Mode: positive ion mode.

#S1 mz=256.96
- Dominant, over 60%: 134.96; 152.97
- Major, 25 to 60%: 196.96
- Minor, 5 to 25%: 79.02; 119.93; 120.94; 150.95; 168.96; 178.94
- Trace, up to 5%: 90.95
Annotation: Likely inorganic or metal-containing ion. Estimated probability 0.80. Retention time: 1.1 min.

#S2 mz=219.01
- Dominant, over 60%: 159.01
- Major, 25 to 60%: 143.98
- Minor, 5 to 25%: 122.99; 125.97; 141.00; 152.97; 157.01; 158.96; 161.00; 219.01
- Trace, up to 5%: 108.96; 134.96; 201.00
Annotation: Likely inorganic or metal-containing ion. This scan alone may not settle the call. Estimated probability 0.72. Retention time: 1.2 min.

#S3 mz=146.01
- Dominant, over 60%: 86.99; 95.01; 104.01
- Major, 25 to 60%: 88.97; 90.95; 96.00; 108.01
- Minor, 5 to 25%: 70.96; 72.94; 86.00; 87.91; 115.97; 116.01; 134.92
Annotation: Likely inorganic or metal-containing ion. This scan alone may not settle the call. Estimated probability 0.77. Retention time: 1.3 min.

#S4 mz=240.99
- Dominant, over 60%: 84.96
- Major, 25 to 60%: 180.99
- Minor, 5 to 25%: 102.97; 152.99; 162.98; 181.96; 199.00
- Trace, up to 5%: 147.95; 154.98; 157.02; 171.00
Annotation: Likely inorganic or metal-containing ion. Estimated probability 0.80. Retention time: 1.4 min.

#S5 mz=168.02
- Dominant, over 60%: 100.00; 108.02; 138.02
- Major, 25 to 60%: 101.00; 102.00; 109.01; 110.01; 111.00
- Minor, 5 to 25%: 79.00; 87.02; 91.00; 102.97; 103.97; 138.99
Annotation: Reads as magnesium adduct ion (MgC5H8N2OS+). Estimated probability 0.67. Retention time: 1.5 min.

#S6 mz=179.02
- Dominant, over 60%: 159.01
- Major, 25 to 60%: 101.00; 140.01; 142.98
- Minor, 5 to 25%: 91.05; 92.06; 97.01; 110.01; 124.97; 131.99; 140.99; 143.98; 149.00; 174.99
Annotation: Best ion formula, uncertain: C4H12NaO2S2+. This scan alone may not settle the call. Retention time: 1.6 min.

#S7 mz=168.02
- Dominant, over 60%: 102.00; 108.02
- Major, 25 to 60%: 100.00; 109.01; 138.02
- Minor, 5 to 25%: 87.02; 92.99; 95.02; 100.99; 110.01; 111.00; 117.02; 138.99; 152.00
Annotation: Reads as magnesium adduct ion (MgC5H8N2OS+). Estimated probability 0.67. Retention time: 2.0 min.

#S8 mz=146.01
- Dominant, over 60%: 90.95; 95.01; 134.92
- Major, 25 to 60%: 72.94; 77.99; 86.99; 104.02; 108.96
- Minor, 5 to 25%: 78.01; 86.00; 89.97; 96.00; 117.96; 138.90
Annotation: Likely inorganic or metal-containing ion. This scan alone may not settle the call. Estimated probability 0.77. Retention time: 2.1 min.

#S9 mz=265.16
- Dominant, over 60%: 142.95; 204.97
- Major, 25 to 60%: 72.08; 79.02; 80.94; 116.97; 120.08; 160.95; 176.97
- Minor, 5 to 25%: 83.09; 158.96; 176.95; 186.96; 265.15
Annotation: Ion formula C14H21N2O3+; adduct and structure open. This scan alone may not settle the call. Retention time: 2.2 min.

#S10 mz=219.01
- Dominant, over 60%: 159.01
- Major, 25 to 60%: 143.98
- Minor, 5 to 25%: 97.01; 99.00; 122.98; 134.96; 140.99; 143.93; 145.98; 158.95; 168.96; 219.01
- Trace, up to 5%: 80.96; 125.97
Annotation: Likely inorganic or metal-containing ion. This scan alone may not settle the call. Estimated probability 0.68. Retention time: 2.4 min.

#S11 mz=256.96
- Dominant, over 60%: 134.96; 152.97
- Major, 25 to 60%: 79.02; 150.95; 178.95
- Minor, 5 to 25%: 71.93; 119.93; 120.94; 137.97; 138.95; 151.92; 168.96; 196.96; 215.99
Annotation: Likely inorganic or metal-containing ion. Estimated probability 0.80. Retention time: 2.4 min.

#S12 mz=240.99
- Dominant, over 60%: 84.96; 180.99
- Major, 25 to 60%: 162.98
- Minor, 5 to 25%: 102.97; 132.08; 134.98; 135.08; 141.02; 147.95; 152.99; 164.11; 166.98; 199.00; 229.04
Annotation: Likely inorganic or metal-containing ion. Estimated probability 0.80. Retention time: 2.5 min.

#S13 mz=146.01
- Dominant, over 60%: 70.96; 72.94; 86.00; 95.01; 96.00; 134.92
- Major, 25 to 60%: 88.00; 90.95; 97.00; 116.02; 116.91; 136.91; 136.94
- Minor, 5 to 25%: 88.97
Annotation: Likely inorganic or metal-containing ion. This scan alone may not settle the call. Estimated probability 0.78. Retention time: 2.8 min.

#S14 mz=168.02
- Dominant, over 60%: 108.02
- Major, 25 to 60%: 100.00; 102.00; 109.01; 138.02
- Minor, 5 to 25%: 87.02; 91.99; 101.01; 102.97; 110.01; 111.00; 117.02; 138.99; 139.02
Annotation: Reads as magnesium adduct ion (MgC5H8N2OS+). Estimated probability 0.67. Retention time: 2.9 min.

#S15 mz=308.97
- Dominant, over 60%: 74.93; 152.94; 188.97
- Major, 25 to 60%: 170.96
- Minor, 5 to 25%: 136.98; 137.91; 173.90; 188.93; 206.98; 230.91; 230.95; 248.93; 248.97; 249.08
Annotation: Likely inorganic or metal-containing ion. Estimated probability 0.80. Retention time: 2.9 min.

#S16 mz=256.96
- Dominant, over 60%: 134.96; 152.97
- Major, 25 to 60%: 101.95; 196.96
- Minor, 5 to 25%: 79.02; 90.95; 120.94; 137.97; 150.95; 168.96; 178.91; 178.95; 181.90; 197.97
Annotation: Likely inorganic or metal-containing ion. This scan alone may not settle the call. Estimated probability 0.75. Retention time: 2.9 min.

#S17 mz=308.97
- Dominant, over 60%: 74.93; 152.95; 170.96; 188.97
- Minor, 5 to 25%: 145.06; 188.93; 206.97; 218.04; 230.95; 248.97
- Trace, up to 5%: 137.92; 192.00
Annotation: Likely inorganic or metal-containing ion. Estimated probability 0.80. Retention time: 3.4 min.

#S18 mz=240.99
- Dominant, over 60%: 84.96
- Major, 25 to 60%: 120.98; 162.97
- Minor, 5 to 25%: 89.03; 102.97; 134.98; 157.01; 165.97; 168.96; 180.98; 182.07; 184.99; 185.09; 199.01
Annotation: Likely inorganic or metal-containing ion. Estimated probability 0.80. Retention time: 3.4 min.

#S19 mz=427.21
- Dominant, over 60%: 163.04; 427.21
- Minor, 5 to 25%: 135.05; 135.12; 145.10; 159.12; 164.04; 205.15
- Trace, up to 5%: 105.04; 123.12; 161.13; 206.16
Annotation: [M+H]+ of C25H30O6; best candidate, uncertain: CCCCCc1cc2cc(O)cc(Oc3c(O)cc(O)cc3CCCCC)c2c(=O)o1. This scan alone may not settle the call. Estimated probability 0.69. Retention time: 3.7 min.
Candidates for C25H30O6 [M+H]+, with the chance of each: CCCCCc1cc2cc(O)cc(Oc3c(O)cc(O)cc3CCCCC)c2c(=O)o1 69%; other 31%

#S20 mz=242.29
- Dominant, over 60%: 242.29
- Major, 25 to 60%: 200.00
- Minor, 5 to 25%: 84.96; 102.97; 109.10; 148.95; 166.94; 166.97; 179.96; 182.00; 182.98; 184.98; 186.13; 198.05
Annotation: Best ion formula, uncertain: C16H36N+. This scan alone may not settle the call. Retention time: 3.8 min.

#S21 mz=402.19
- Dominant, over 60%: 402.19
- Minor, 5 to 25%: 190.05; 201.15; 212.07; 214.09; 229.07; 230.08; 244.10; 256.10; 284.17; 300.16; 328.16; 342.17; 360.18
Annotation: [M+H]+ of C22H27NO6; a weak lead is CCC(C)C=C(C)C=Cc1cc2c(cn1)C(=O)C(C)(OC(C)=O)C2(O)C(=O)OC or something close to it. Estimated probability 0.50. Retention time: 3.8 min.
Candidates for C22H27NO6 [M+H]+, with the chance of each: CCC(C)C=C(C)C=Cc1cc2c(cn1)C(=O)C(C)(OC(C)=O)C2(O)C(=O)OC 26%; CCC(C)C=C(C)C=Cc1cc2c(cn1)C(=O)C(C)(O)C2(OC(C)=O)C(=O)OC (in silico) 5%; other 69%

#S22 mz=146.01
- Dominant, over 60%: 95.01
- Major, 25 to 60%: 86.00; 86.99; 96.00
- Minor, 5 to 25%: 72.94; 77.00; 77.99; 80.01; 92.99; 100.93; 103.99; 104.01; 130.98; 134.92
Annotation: Likely inorganic or metal-containing ion. This scan alone may not settle the call. Estimated probability 0.67. Retention time: 3.9 min.

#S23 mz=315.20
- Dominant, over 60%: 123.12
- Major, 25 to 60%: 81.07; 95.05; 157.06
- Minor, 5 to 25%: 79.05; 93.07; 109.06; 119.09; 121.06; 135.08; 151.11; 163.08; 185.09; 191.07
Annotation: Best ion formula, uncertain: C20H27O3+. Estimated probability 0.60. Retention time: 3.9 min.
Candidates for C20H26O3 [M+H]+, with the chance of each: C=CC=CCC1=CC(OC(=O)C2C(C=C(C)C)C2(C)C)CC1=O 10%; other 90%

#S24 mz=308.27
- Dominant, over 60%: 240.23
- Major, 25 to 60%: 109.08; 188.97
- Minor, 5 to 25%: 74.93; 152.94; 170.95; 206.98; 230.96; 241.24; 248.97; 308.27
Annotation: Ion C18H34N3O+, likely [M+H]+ of C18H33N3O; structure open. Likely class: Fatty Acyls. Estimated probability 0.76. Retention time: 4.0 min.
Candidates for C18H33N3O [M+H]+, with the chance of each: CCCCCCCCCCCC(=O)NCCCn1cccn1 (in silico) 16%; other 84%

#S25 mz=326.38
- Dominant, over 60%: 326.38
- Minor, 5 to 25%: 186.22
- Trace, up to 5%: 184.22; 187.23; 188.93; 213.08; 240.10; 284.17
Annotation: [M]+ of C22H48N; a weak lead is Didecyl-dimethylammonium, CCCCCCCCCC[N+](C)(C)CCCCCCCCCC or something close to it. Estimated probability 0.56. Retention time: 4.1 min.
Candidates for C22H48N [M]+, with the chance of each: Didecyl-dimethylammonium, CCCCCCCCCC[N+](C)(C)CCCCCCCCCC 56%; other 44%

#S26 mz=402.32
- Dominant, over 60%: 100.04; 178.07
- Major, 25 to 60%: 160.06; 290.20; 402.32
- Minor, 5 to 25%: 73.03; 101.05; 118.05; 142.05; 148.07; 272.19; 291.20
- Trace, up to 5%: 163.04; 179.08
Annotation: [M+H]+ of C22H43NO5; best candidate, uncertain: CCCCC(CC)COC(=O)CCN(O)CCC(=O)OCC(CC)CCCC. Estimated probability 0.66. Retention time: 4.7 min.
Candidates for C22H43NO5 [M+H]+, with the chance of each: CCCCC(CC)COC(=O)CCN(O)CCC(=O)OCC(CC)CCCC 66%; other 34%

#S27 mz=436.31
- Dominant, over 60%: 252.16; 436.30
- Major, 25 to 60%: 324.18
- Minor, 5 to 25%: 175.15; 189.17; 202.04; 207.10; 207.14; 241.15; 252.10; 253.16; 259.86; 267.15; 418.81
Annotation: Best ion formula, uncertain: C25H42NO5+. Estimated probability 0.55. Retention time: 4.9 min.

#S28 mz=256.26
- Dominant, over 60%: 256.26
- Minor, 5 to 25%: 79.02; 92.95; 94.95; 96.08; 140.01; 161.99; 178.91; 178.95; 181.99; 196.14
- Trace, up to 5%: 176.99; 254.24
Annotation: Best ion formula, uncertain: C16H34NO+. This scan alone may not settle the call. Retention time: 5.0 min.

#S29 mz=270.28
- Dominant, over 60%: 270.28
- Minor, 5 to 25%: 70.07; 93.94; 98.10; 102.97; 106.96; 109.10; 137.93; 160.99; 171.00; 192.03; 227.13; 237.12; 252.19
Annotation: Best ion formula, uncertain: C17H36NO+. This scan alone may not settle the call. Retention time: 5.2 min.

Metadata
Instrument: Maxis II HD Bruker q-TOF
Study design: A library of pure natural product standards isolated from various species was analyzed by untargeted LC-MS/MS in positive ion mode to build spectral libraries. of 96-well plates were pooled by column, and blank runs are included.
Run type: standard
Study: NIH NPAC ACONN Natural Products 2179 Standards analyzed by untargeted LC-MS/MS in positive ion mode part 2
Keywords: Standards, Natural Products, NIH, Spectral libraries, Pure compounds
